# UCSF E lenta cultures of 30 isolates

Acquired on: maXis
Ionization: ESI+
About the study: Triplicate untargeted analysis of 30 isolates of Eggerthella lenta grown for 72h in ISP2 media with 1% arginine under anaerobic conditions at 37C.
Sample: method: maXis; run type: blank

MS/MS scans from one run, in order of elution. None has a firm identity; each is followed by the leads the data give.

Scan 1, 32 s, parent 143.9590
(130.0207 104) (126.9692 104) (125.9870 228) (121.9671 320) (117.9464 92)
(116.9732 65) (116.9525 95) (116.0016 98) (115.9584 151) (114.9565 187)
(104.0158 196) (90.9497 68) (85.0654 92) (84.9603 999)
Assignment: Reads as inorganic or metal-containing ion. (p = 0.65)

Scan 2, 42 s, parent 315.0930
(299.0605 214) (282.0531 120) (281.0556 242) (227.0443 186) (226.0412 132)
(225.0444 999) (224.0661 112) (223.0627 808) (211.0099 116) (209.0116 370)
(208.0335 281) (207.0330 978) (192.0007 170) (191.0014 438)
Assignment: Reads as siloxane background ion. (p = 0.95)

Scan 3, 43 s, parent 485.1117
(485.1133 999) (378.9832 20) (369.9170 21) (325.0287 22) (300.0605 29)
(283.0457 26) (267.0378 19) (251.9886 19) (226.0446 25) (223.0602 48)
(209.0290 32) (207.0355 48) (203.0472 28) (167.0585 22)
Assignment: Ion formula probably C23H21F3N2NaO3S+. This ion alone may not settle the call. (p = 0.77).
Peaks: 283.0457 C14H7F3N2Na+ | 485.1133 C23H21F3N2NaO3S+ precursor

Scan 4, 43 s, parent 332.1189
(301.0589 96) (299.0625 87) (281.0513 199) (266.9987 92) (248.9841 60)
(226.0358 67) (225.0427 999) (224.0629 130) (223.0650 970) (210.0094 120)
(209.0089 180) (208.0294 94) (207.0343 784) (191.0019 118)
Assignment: Reads as siloxane background ion. (p = 0.95)

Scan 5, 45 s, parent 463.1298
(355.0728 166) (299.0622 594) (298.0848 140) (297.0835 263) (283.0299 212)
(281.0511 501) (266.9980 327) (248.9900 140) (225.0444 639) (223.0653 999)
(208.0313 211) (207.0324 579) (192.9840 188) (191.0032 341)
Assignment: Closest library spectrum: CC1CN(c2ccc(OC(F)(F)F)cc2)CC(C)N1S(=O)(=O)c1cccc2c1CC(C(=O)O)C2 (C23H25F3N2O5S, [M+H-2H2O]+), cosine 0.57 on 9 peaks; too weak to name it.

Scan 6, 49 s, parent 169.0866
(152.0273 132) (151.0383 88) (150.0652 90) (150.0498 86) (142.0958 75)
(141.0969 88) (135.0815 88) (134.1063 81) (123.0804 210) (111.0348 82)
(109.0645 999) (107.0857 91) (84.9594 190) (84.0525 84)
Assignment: C9H13O3+; most likely C9H12O3 as [M+H]+. No structure assigned. (p = 0.75).
Peaks: 107.0857 C8H11+ (loss of CH2O3) | 109.0645 C7H9O+ (loss of C2H4O2) | 123.0804 C8H11O+ (loss of CH2O2)

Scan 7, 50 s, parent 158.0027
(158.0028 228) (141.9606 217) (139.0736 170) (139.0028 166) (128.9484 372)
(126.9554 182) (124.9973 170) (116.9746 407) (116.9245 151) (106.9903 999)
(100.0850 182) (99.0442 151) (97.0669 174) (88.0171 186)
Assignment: No confident match or formula.

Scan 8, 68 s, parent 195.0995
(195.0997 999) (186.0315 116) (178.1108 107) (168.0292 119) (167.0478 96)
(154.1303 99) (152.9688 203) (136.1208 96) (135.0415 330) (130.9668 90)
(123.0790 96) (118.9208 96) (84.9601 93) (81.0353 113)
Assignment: Ion formula probably C9H16NaO3+.

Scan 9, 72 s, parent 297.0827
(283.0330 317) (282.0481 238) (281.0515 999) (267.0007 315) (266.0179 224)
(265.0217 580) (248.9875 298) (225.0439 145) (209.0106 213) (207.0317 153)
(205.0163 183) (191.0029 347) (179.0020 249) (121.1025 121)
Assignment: No confident match or formula.

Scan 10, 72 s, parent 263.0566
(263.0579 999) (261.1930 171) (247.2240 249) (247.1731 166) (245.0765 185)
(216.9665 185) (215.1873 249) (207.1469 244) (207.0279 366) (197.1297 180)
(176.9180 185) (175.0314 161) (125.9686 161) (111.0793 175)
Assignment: No annotation.

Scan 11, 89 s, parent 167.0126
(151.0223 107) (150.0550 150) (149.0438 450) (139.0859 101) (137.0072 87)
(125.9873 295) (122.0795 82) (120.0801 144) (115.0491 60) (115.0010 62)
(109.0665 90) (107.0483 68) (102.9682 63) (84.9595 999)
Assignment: Unknown.

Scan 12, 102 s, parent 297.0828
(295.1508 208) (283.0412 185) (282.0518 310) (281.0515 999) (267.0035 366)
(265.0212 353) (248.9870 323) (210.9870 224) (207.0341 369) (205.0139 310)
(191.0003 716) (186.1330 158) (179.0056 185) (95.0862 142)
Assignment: Fragments with one fitting formula: 95.0862 C7H11+.

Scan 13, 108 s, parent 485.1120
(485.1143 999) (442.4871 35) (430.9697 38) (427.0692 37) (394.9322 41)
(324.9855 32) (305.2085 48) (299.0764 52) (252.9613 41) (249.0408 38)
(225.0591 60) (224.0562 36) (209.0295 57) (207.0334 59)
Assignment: Ion formula probably C23H21F3N2NaO3S+. This ion alone may not settle the call. (p = 0.77).
Peaks: 209.0295 C8H5F3N2Na+ | 224.0562 C8H12F2NO2S+ | 225.0591 C11H13O3S+ | 299.0764 C15H11F3N2Na+ (loss of C8H10O3S) | 427.0692 C20H15F3N2NaO2S+ (loss of C3H6O) | 485.1143 C23H21F3N2NaO3S+ precursor

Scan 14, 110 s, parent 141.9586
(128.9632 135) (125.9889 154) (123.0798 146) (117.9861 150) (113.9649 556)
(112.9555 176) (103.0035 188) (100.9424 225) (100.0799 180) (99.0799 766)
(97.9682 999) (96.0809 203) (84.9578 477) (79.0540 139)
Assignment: Losses from the precursor: CO2 to 97.9682.

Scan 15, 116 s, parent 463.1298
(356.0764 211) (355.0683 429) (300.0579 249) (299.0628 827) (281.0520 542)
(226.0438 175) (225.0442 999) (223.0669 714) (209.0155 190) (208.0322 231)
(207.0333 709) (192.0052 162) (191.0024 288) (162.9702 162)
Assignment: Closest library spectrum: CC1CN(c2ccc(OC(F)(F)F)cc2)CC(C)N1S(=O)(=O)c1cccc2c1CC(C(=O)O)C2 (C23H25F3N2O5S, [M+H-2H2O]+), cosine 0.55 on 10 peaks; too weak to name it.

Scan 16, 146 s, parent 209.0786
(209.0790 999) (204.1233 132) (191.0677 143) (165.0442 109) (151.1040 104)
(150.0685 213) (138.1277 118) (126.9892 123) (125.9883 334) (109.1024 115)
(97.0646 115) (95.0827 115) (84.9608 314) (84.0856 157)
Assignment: Ion formula probably C9H14NaO4+. This spectrum alone may not be enough to confirm it.

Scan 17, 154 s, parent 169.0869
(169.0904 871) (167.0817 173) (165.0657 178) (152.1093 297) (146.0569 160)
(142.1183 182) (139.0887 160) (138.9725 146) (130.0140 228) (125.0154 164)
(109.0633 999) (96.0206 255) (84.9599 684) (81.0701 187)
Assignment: Fragments with one fitting formula: 81.0701 C6H9+.

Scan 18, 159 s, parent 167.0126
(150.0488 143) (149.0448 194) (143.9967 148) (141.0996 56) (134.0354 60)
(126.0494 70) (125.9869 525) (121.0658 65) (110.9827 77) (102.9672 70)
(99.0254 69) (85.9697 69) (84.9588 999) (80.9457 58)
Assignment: Reads as inorganic or metal-containing ion. A better scan would help confirm this. (p = 0.78)

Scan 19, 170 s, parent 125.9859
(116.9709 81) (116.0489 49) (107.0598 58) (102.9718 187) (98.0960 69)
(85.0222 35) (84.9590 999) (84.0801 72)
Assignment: Reads as inorganic or metal-containing ion. A better scan would help confirm this. (p = 0.73)

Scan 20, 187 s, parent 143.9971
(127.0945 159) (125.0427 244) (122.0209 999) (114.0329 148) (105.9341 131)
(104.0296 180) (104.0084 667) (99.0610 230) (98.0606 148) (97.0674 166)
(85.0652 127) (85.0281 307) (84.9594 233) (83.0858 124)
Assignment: Reads as inorganic or metal-containing ion. A better scan would help confirm this. (p = 0.75)

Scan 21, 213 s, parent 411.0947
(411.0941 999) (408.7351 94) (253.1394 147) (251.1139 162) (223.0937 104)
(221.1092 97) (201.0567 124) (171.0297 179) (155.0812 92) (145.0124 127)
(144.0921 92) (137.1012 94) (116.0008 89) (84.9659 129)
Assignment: Unknown.

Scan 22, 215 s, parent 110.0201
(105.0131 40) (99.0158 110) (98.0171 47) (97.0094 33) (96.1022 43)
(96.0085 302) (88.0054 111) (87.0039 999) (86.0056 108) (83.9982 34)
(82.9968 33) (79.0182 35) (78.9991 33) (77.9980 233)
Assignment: Likely magnesium adduct ion: MgC2H7O2Na+. (p = 0.81)

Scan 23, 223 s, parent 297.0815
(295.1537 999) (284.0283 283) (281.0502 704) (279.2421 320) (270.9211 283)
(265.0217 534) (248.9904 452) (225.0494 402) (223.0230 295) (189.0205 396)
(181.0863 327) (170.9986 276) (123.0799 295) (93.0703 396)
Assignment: Reads as siloxane background ion. A better scan would help confirm this. (p = 0.93)

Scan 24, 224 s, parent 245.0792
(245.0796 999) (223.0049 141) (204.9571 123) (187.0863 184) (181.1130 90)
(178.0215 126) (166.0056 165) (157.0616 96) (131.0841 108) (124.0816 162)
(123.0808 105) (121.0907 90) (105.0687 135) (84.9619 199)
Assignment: Ion formula probably C12H14NaO4+. A better scan would help confirm this.

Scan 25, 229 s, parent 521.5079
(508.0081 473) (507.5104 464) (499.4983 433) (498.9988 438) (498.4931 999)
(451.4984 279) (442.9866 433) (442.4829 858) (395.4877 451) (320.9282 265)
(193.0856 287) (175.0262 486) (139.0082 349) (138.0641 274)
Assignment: Unassigned.

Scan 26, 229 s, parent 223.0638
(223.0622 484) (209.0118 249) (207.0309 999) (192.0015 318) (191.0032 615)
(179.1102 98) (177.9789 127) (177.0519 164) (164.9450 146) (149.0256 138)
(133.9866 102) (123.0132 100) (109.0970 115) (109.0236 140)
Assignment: Ion formula probably C9H19S3+. A better scan would help confirm this. Some main peaks are unassigned, so the spectrum may be mixed.

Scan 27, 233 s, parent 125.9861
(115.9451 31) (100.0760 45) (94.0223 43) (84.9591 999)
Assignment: Reads as inorganic or metal-containing ion. (p = 0.80)

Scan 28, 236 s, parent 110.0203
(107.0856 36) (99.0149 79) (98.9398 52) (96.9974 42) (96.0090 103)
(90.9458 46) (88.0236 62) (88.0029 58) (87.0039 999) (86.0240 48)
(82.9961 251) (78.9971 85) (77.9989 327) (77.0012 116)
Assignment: Likely magnesium adduct ion: MgC2H7O2Na+. (p = 0.81)

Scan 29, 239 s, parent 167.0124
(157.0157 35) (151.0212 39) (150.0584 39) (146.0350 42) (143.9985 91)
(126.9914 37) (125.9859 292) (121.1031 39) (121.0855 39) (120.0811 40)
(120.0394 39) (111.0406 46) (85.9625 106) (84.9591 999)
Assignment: Reads as inorganic or metal-containing ion. (p = 0.80)
